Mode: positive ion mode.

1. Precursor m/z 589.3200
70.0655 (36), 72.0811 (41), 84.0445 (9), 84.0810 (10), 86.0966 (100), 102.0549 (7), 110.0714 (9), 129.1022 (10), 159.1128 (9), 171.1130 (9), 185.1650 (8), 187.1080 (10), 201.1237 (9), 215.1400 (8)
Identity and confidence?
By mass alone: 171.1130 C8H15N2O2+, 159.1128 C7H15N2O2+, 110.0714 C5H8N3+, 102.0549 C4H8NO2+, 86.0966 C5H12N+, 84.0810 C5H10N+, 84.0445 C4H6NO+, 72.0811 C4H10N+, 70.0655 C4H8N+. Commonly read as 86.0966 (leucine or isoleucine immonium), 70.0655 (proline immonium), though other structures fit. Ranked ion formulas (unconfirmed): C25H45N6O10+ (score 0.13, explains 100%). RT 2.5 min.

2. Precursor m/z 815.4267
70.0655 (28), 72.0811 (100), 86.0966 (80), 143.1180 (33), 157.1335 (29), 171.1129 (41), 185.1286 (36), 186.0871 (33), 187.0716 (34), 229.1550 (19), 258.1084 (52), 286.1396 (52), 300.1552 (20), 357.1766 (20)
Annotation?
By mass alone: 171.1129 C8H15N2O2+, 143.1180 C7H15N2O+, 86.0966 C5H12N+, 72.0811 C4H10N+, 70.0655 C4H8N+. Commonly read as 86.0966 (leucine or isoleucine immonium), 70.0655 (proline immonium), though other structures fit. RT 2.5 min.

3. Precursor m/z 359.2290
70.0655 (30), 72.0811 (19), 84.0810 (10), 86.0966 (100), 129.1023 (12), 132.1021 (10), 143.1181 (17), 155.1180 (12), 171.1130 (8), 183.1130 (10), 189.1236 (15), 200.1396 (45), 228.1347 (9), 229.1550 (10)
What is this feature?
Tentatively Asn-Leu-Ile, CCC(C)C(NC(=O)C(CC(C)C)NC(=O)C(N)CC(N)=O)C(=O)O or a related isomer (C16H30N4O5, [M+H]+). Class: Polypeptides. Estimated probability 0.52. RT 2.5 min.
Fragment ions: 229.1550: C11H21N2O3+ loss of C5H10N2O2; 228.1347: C10H18N3O3+ loss of C6H13NO2; 200.1396: C9H18N3O2+ loss of C7H13NO3; 189.1236: C8H17N2O3+ loss of C8H14N2O2; 183.1130: C9H15N2O2+ loss of C7H16N2O3; 171.1130: C8H15N2O2+ loss of C8H16N2O3; 155.1180: C8H15N2O+; 143.1181: C7H15N2O+; 132.1021: C6H14NO2+; 86.0966: C5H12N+; 84.0810: C5H10N+; 72.0811: C4H10N+; 70.0655: C4H8N+

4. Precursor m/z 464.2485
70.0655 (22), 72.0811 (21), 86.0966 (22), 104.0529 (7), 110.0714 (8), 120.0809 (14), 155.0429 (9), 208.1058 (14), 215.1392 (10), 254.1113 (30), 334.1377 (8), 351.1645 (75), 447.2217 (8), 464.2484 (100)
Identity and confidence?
Best ion formula, uncertain: C20H35N5NaO6+. Estimated probability 0.58. RT 2.5 min.
Fragment ions: 464.2484: C20H35N5NaO6+ (precursor); 447.2217: C20H32N4NaO6+ loss of NH3; 351.1645: C14H24N4NaO5+ loss of C6H11NO; 334.1377: C14H21N3NaO5+ loss of C6H14N2O; 254.1113: C9H17N3NaO4+; 215.1392: C10H19N2O3+; 208.1058: C8H15N3NaO2+; 155.0429: C4H8N2NaO3+; 120.0809: C8H10N+; 110.0714: C5H8N3+; 86.0966: C5H12N+; 72.0811: C4H10N+; 70.0655: C4H8N+

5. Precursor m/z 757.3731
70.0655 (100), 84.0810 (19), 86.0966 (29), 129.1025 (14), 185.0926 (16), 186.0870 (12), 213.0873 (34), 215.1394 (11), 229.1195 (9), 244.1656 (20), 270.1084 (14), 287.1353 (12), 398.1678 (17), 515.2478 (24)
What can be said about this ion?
Best ion formula, uncertain: C32H53N8O13+. Estimated probability 0.69. RT 2.5 min.
Fragment ions: 270.1084: C11H16N3O5+; 244.1656: C11H22N3O3+; 215.1394: C10H19N2O3+; 213.0873: C9H13N2O4+; 186.0870: C7H12N3O3+; 185.0926: C8H13N2O3+; 86.0966: C5H12N+; 84.0810: C5H10N+; 70.0655: C4H8N+

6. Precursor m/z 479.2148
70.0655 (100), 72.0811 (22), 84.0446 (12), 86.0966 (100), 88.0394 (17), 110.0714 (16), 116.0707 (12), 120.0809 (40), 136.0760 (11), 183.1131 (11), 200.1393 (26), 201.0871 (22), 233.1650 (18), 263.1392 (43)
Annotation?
Best ion formula, uncertain: C22H31N4O8+. This ion alone may not settle the call. Estimated probability 0.59. RT 2.5 min.
Fragment ions: 263.1392: C14H19N2O3+; 233.1650: C14H21N2O+; 201.0871: C8H13N2O4+; 200.1393: C9H18N3O2+; 183.1131: C9H15N2O2+; 136.0760: C8H10NO+; 120.0809: C8H10N+; 116.0707: C5H10NO2+; 110.0714: C5H8N3+; 88.0394: C3H6NO2+; 86.0966: C5H12N+; 84.0446: C4H6NO+; 72.0811: C4H10N+; 70.0655: C4H8N+

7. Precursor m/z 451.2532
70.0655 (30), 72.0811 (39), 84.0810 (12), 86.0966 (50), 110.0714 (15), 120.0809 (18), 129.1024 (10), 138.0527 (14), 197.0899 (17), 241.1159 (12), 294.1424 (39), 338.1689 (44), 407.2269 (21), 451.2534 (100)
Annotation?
Best ion formula, uncertain: C20H36N4NaO6+. Estimated probability 0.69. RT 2.5 min.
Fragment ions: 451.2534: C20H36N4NaO6+ (precursor); 407.2269: C18H32N4NaO5+ loss of C2H4O; 338.1689: C14H25N3NaO5+ loss of C6H11NO; 294.1424: C12H21N3NaO4+ loss of C8H15NO2; 241.1159: C9H18N2NaO4+; 197.0899: C7H14N2NaO3+; 138.0527: C5H9NNaO2+; 120.0809: C8H10N+; 110.0714: C5H8N3+; 86.0966: C5H12N+; 84.0810: C5H10N+; 72.0811: C4H10N+; 70.0655: C4H8N+

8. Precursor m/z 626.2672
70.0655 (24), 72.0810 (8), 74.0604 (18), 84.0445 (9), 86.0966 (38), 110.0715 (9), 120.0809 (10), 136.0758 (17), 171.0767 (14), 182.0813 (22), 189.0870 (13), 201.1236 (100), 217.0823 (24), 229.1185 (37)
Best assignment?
Tentatively CC(C)CC(NC(=O)C(N)CC(=O)O)C(=O)NC(C(=O)NC(CC(=O)O)C(=O)NC(Cc1ccc(O)cc1)C(=O)O)C(C)O or a related isomer (C27H39N5O12, [M+H]+). Class: Polypeptides. Estimated probability 0.52. RT 2.5 min.
Fragment ions: 229.1185: C10H17N2O4+; 217.0823: C8H13N2O5+; 201.1236: C9H17N2O3+; 189.0870: C7H13N2O4+; 182.0813: C9H12NO3+; 171.0767: C7H11N2O3+; 136.0758: C8H10NO+; 120.0809: C8H10N+; 110.0715: C5H8N3+; 86.0966: C5H12N+; 84.0445: C4H6NO+; 74.0604: C3H8NO+; 72.0810: C4H10N+; 70.0655: C4H8N+
Structure candidates for C27H39N5O12 [M+H]+, most likely first: CC(C)CC(NC(=O)C(N)CC(=O)O)C(=O)NC(C(=O)NC(CC(=O)O)C(=O)NC(Cc1ccc(O)cc1)C(=O)O)C(C)O (52%); other (48%)

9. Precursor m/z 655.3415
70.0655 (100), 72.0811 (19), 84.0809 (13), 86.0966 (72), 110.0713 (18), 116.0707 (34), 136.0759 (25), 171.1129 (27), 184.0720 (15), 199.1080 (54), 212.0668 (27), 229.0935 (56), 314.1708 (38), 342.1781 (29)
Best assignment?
Ion C28H47N8O10+, likely [M+H]+ of C28H46N8O10; structure open. Class: Polypeptides. Estimated probability 0.74. RT 2.5 min.
Fragment ions: 342.1781: C14H24N5O5+; 314.1708: C14H24N3O5+; 229.0935: C8H13N4O4+; 212.0668: C8H10N3O4+; 199.1080: C9H15N2O3+; 184.0720: C7H10N3O3+; 171.1129: C8H15N2O2+; 136.0759: C8H10NO+; 116.0707: C5H10NO2+; 110.0713: C5H8N3+; 86.0966: C5H12N+; 84.0809: C5H10N+; 72.0811: C4H10N+; 70.0655: C4H8N+

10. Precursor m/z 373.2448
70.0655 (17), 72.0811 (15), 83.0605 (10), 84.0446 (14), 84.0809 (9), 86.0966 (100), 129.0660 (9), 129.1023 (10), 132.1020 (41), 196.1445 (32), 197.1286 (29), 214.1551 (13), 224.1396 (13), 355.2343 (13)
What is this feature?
Tentatively Gln-Leu-Ile, CCC(C)C(NC(=O)C(CC(C)C)NC(=O)C(N)CCC(N)=O)C(=O)O or a related isomer (C17H32N4O5, [M+H]+). Estimated probability 0.52. RT 2.5 min.
Fragment ions: 355.2343: C17H31N4O4+ loss of H2O; 224.1396: C11H18N3O2+ loss of C6H15NO3; 214.1551: C10H20N3O2+ loss of C7H13NO3; 197.1286: C10H17N2O2+ loss of C7H16N2O3; 196.1445: C10H18N3O+ loss of C7H15NO4; 132.1020: C6H14NO2+; 129.0660: C5H9N2O2+; 86.0966: C5H12N+; 84.0809: C5H10N+; 84.0446: C4H6NO+; 83.0605: C4H7N2+; 72.0811: C4H10N+; 70.0655: C4H8N+
Structure candidates for C17H32N4O5 [M+H]+, most likely first: Gln-Ile-Leu, CCC(C)C(NC(=O)C(N)CCC(N)=O)C(=O)NC(CC(C)C)C(=O)O (8%); Gln-Leu-Ile, CCC(C)C(NC(=O)C(CC(C)C)NC(=O)C(N)CCC(N)=O)C(=O)O (5%); Gln-Leu-Leu, CC(C)CC(NC(=O)C(CC(C)C)NC(=O)C(N)CCC(N)=O)C(=O)O (5%); other (82%)

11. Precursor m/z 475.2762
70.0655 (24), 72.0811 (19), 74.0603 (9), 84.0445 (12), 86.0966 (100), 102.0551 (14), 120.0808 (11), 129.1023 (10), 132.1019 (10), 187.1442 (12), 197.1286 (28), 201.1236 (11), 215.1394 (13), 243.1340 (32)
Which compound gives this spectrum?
Ion C21H39N4O8+, likely [M+H]+ of C21H38N4O8; structure open. Estimated probability 0.87. RT 2.6 min.
Fragment ions: 243.1340: C11H19N2O4+; 215.1394: C10H19N2O3+; 201.1236: C9H17N2O3+; 197.1286: C10H17N2O2+; 187.1442: C9H19N2O2+; 132.1019: C6H14NO2+; 120.0808: C8H10N+; 102.0551: C4H8NO2+; 86.0966: C5H12N+; 84.0445: C4H6NO+; 74.0603: C3H8NO+; 72.0811: C4H10N+; 70.0655: C4H8N+

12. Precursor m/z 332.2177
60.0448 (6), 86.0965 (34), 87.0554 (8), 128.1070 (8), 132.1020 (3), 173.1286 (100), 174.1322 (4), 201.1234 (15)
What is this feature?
Tentatively Ser-Ile-Leu, CCC(C)C(NC(=O)C(N)CO)C(=O)NC(CC(C)C)C(=O)O or a related isomer (C15H29N3O5, [M+H]+). Estimated probability 0.51. RT 2.6 min.
Fragment ions: 201.1234: C9H17N2O3+ loss of C6H13NO2; 173.1286: C8H17N2O2+ loss of C7H13NO3; 128.1070: C7H14NO+; 87.0554: C3H7N2O+; 86.0965: C5H12N+; 60.0448: C2H6NO+
Structure candidates for C15H29N3O5 [M+H]+, most likely first: Ser-Ile-Ile, CCC(C)C(NC(=O)C(NC(=O)C(N)CO)C(C)CC)C(=O)O (16%); Ser-Ile-Leu, CCC(C)C(NC(=O)C(N)CO)C(=O)NC(CC(C)C)C(=O)O (10%); Ser-Leu-Leu, CC(C)CC(NC(=O)C(CC(C)C)NC(=O)C(N)CO)C(=O)O (4%); Ser-Leu-Ile, CCC(C)C(NC(=O)C(CC(C)C)NC(=O)C(N)CO)C(=O)O (4%); other (66%)

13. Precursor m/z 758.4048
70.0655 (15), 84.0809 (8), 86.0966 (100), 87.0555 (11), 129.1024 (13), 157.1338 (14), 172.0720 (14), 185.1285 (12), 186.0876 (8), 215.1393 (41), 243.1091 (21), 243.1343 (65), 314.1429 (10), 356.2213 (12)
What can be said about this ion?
Ion C32H56N9O12+, likely [M+H]+ of C32H55N9O12; structure open. Estimated probability 0.85. RT 2.6 min.
Fragment ions: 314.1429: C7H20N7O7+; 243.1343: C11H19N2O4+; 243.1091: C9H15N4O4+; 215.1393: C10H19N2O3+; 186.0876: C7H12N3O3+; 185.1285: C9H17N2O2+; 172.0720: C6H10N3O3+; 157.1338: C8H17N2O+; 87.0555: C3H7N2O+; 86.0966: C5H12N+; 84.0809: C5H10N+; 70.0655: C4H8N+

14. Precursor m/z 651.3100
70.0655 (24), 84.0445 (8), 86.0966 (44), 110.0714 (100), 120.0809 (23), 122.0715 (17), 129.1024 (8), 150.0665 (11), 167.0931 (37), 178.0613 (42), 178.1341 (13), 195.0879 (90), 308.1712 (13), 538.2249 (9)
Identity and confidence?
By mass alone: 122.0715 C6H8N3+, 120.0809 C8H10N+, 110.0714 C5H8N3+, 86.0966 C5H12N+, 84.0445 C4H6NO+, 70.0655 C4H8N+. Commonly read as 120.0809 (phenylalanine immonium), 110.0714 (histidine immonium), 86.0966 (leucine or isoleucine immonium), though other structures fit. RT 2.6 min.

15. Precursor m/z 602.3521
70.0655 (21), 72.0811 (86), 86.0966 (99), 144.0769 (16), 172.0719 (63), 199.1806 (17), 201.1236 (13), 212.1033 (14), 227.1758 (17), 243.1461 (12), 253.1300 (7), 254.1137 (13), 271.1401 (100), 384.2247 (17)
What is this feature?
Best ion formula, uncertain: C26H48N7O9+. Estimated probability 0.69. RT 2.6 min.
Fragment ions: 254.1137: C11H16N3O4+; 253.1300: C11H17N4O3+; 243.1461: C10H19N4O3+; 227.1758: C12H23N2O2+; 212.1033: C9H14N3O3+; 201.1236: C9H17N2O3+; 199.1806: C11H23N2O+; 172.0719: C6H10N3O3+; 144.0769: C5H10N3O2+; 86.0966: C5H12N+; 72.0811: C4H10N+; 70.0655: C4H8N+

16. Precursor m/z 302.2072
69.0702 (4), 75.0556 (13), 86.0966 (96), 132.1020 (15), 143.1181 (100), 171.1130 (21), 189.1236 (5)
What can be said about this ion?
Tentatively Gly-Leu-Ile, CCC(C)C(NC(=O)C(CC(C)C)NC(=O)CN)C(=O)O or a related isomer (C14H27N3O4, [M+H]+). Estimated probability 0.50. RT 2.6 min.
Fragment ions: 189.1236: C8H17N2O3+ loss of C6H11NO; 171.1130: C8H15N2O2+ loss of C6H13NO2; 143.1181: C7H15N2O+ loss of C7H13NO3; 132.1020: C6H14NO2+ loss of C8H14N2O2; 86.0966: C5H12N+; 75.0556: C2H7N2O+
Structure candidates for C14H27N3O4 [M+H]+, most likely first: Gly-Ile-Ile, CCC(C)C(NC(=O)C(NC(=O)CN)C(C)CC)C(=O)O (17%); Gly-Leu-Ile, CCC(C)C(NC(=O)C(CC(C)C)NC(=O)CN)C(=O)O (5%); Gly-Ile-Leu, CCC(C)C(NC(=O)CN)C(=O)NC(CC(C)C)C(=O)O (4%); other (74%)

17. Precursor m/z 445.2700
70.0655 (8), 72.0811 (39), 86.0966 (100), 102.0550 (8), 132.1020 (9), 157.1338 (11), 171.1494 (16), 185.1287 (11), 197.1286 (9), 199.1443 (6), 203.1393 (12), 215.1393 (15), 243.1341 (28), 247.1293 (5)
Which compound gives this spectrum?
Ranked ion formulas (unconfirmed): C25H37N2O5+ (score 0.69, explains 97%). Under C25H37N2O5+: assigned ions: 247.1293 C10H19N2O5+, 243.1341 C11H19N2O4+, 215.1393 C10H19N2O3+, 203.1393 C9H19N2O3+, 199.1443 C10H19N2O2+, 197.1286 C10H17N2O2+, 185.1287 C9H17N2O2+, 171.1494 C9H19N2O+, 157.1338 C8H17N2O+, 132.1020 C6H14NO2+, 102.0550 C4H8NO2+, 86.0966 C5H12N+, 72.0811 C4H10N+, 70.0655 C4H8N+. RT 2.6 min.

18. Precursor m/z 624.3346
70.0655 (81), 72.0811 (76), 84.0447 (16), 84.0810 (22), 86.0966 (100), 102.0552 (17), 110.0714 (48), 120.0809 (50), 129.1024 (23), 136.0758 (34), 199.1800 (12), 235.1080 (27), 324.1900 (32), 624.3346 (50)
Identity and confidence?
Best ion formula, uncertain: C28H46N7O9+. This ion alone may not settle the call. Estimated probability 0.63. RT 2.6 min.
Fragment ions: 624.3346: C28H46N7O9+ (precursor); 235.1080: C12H15N2O3+; 199.1800: C11H23N2O+; 136.0758: C8H10NO+; 120.0809: C8H10N+; 110.0714: C5H8N3+; 102.0552: C4H8NO2+; 86.0966: C5H12N+; 84.0810: C5H10N+; 84.0447: C4H6NO+; 72.0811: C4H10N+; 70.0655: C4H8N+

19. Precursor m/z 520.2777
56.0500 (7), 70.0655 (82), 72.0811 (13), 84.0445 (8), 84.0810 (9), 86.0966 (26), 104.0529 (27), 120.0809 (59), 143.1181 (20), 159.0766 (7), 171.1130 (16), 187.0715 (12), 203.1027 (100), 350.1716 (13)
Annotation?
Ion C25H38N5O7+, likely [M+H]+ of C25H37N5O7; structure open. Estimated probability 0.75. RT 2.6 min.
Fragment ions: 350.1716: C17H24N3O5+ loss of C8H14N2O2; 203.1027: C8H15N2O4+; 187.0715: C7H11N2O4+; 171.1130: C8H15N2O2+; 159.0766: C6H11N2O3+; 143.1181: C7H15N2O+; 120.0809: C8H10N+; 86.0966: C5H12N+; 84.0810: C5H10N+; 84.0445: C4H6NO+; 72.0811: C4H10N+; 70.0655: C4H8N+; 56.0500: C3H6N+

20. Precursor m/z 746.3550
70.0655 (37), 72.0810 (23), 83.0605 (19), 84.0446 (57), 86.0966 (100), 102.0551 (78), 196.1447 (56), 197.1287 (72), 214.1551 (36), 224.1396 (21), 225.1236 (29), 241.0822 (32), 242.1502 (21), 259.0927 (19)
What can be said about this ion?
By mass alone: 102.0551 C4H8NO2+, 86.0966 C5H12N+, 84.0446 C4H6NO+, 83.0605 C4H7N2+, 72.0810 C4H10N+, 70.0655 C4H8N+. Commonly read as 86.0966 (leucine or isoleucine immonium), 84.0446 (glutamate or glutamine fragment), 70.0655 (proline immonium), though other structures fit. Ranked ion formulas (unconfirmed): C30H56N3O18+ (score 0.13, explains 100%). RT 2.6 min.

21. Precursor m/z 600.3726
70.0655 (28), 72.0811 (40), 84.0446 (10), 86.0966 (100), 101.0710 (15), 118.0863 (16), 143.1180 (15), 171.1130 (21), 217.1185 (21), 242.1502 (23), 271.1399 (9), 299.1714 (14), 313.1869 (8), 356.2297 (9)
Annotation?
Ion C27H50N7O8+, likely [M+H]+ of C27H49N7O8; structure open. Estimated probability 0.75. RT 2.6 min.
Fragment ions: 242.1502: C11H20N3O3+; 217.1185: C9H17N2O4+; 171.1130: C8H15N2O2+; 143.1180: C7H15N2O+; 118.0863: C5H12NO2+; 101.0710: C4H9N2O+; 86.0966: C5H12N+; 84.0446: C4H6NO+; 72.0811: C4H10N+; 70.0655: C4H8N+

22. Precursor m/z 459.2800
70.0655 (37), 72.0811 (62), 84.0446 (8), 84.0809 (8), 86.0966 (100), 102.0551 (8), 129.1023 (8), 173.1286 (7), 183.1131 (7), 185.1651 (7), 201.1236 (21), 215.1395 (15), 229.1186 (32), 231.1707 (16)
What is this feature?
Best ion formula, uncertain: C21H39N4O7+. Estimated probability 0.70. RT 2.6 min.
Fragment ions: 231.1707: C11H23N2O3+; 229.1186: C10H17N2O4+; 215.1395: C10H19N2O3+; 201.1236: C9H17N2O3+; 185.1651: C10H21N2O+; 183.1131: C9H15N2O2+; 173.1286: C8H17N2O2+; 102.0551: C4H8NO2+; 86.0966: C5H12N+; 84.0809: C5H10N+; 84.0446: C4H6NO+; 72.0811: C4H10N+; 70.0655: C4H8N+

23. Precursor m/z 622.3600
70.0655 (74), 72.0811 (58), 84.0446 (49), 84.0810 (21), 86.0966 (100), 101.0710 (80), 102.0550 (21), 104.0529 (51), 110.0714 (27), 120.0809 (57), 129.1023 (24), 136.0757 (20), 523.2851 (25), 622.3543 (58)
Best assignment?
By mass alone: 136.0757 C8H10NO+, 120.0809 C8H10N+, 110.0714 C5H8N3+, 102.0550 C4H8NO2+, 101.0710 C4H9N2O+, 86.0966 C5H12N+, 84.0810 C5H10N+, 84.0446 C4H6NO+, 72.0811 C4H10N+, 70.0655 C4H8N+. Commonly read as 136.0757 (tyrosine immonium), 120.0809 (phenylalanine immonium), 110.0714 (histidine immonium), though other structures fit. RT 2.7 min.

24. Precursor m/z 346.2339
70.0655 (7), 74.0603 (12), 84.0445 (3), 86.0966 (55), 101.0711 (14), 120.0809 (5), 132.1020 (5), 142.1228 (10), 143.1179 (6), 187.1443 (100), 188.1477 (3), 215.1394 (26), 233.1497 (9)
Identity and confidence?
Tentatively Thr-Leu-Ile, CCC(C)C(NC(=O)C(CC(C)C)NC(=O)C(N)C(C)O)C(=O)O or a related isomer (C16H31N3O5, [M+H]+). Estimated probability 0.52. RT 2.7 min.
Fragment ions: 233.1497: C10H21N2O4+ loss of C6H11NO; 215.1394: C10H19N2O3+ loss of C6H13NO2; 187.1443: C9H19N2O2+ loss of C7H13NO3; 143.1179: C7H15N2O+; 142.1228: C8H16NO+; 132.1020: C6H14NO2+; 120.0809: C8H10N+; 101.0711: C4H9N2O+; 86.0966: C5H12N+; 74.0603: C3H8NO+; 70.0655: C4H8N+
Structure candidates for C16H31N3O5 [M+H]+, most likely first: Thr-Ile-Ile, CCC(C)C(NC(=O)C(NC(=O)C(N)C(C)O)C(C)CC)C(=O)O (13%); Thr-Ile-Leu, CCC(C)C(NC(=O)C(N)C(C)O)C(=O)NC(CC(C)C)C(=O)O (7%); Thr-Leu-Ile, CCC(C)C(NC(=O)C(CC(C)C)NC(=O)C(N)C(C)O)C(=O)O (5%); other (75%)

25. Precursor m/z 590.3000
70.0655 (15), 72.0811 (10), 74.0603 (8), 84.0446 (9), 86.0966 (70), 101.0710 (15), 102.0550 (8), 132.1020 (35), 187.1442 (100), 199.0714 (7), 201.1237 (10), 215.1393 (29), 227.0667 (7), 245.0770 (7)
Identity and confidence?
Best ion formula, uncertain: C29H44N5O6S+. The call may need more than this one scan. Estimated probability 0.70. RT 2.7 min.
Fragment ions: 245.0770: C9H13N2O6+; 227.0667: C9H11N2O5+; 215.1393: C10H19N2O3+; 201.1237: C9H17N2O3+; 199.0714: C8H11N2O4+; 187.1442: C9H19N2O2+; 132.1020: C6H14NO2+; 102.0550: C4H8NO2+; 101.0710: C4H9N2O+; 86.0966: C5H12N+; 84.0446: C4H6NO+; 74.0603: C3H8NO+; 72.0811: C4H10N+; 70.0655: C4H8N+

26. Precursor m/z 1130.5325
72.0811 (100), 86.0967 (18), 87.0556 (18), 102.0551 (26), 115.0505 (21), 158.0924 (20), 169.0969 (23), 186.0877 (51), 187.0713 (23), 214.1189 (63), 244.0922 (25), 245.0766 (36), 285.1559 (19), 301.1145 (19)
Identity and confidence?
By mass alone: 158.0924 C6H12N3O2+, 115.0505 C4H7N2O2+, 102.0551 C4H8NO2+, 87.0556 C3H7N2O+, 86.0967 C5H12N+, 72.0811 C4H10N+. Commonly read as 86.0967 (leucine or isoleucine immonium), though other structures fit. RT 2.7 min.

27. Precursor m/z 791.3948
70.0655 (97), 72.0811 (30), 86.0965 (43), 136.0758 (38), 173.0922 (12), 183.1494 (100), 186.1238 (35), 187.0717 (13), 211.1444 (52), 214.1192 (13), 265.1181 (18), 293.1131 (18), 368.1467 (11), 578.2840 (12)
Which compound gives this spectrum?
Ion C36H55N8O12+, likely [M+H]+ of C36H54N8O12; structure open. Class: Polypeptides. Estimated probability 0.81. RT 2.7 min.
Fragment ions: 293.1131: C14H17N2O5+; 265.1181: C13H17N2O4+; 214.1192: C9H16N3O3+; 211.1444: C11H19N2O2+; 187.0717: C7H11N2O4+; 186.1238: C8H16N3O2+; 183.1494: C10H19N2O+; 173.0922: C7H13N2O3+; 136.0758: C8H10NO+; 86.0965: C5H12N+; 72.0811: C4H10N+; 70.0655: C4H8N+

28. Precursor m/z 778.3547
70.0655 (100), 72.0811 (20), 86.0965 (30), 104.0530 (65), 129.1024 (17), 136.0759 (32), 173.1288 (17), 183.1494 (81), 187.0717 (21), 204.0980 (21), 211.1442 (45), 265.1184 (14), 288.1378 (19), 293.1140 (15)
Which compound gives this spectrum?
By mass alone: 173.1288 C8H17N2O2+, 136.0759 C8H10NO+, 86.0965 C5H12N+, 72.0811 C4H10N+, 70.0655 C4H8N+. Commonly read as 136.0759 (tyrosine immonium), 86.0965 (leucine or isoleucine immonium), 70.0655 (proline immonium), though other structures fit. RT 2.7 min.

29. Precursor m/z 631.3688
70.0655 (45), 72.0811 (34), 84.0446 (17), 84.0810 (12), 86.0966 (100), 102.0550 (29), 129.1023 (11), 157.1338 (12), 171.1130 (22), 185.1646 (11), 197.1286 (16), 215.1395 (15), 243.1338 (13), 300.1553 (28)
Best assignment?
By mass alone: 171.1130 C8H15N2O2+, 157.1338 C8H17N2O+, 102.0550 C4H8NO2+, 86.0966 C5H12N+, 84.0810 C5H10N+, 84.0446 C4H6NO+, 72.0811 C4H10N+, 70.0655 C4H8N+. Commonly read as 86.0966 (leucine or isoleucine immonium), 84.0446 (glutamate or glutamine fragment), 70.0655 (proline immonium), though other structures fit. RT 2.7 min.

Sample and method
Organism: Mus musculus
Mass spectrometer: Q Exactive
Preparation in this study: Tissue extracted with methanol-water (1:1), sulfadimethoxine internal standard; reverse phase C18 LC-MS/MS on Q Exactive, positive electrospray.
Extract: methanol-water (1:1)
Material: colon
Method: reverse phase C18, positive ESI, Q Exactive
Project: ABX 3D Mouse Plates 1-16
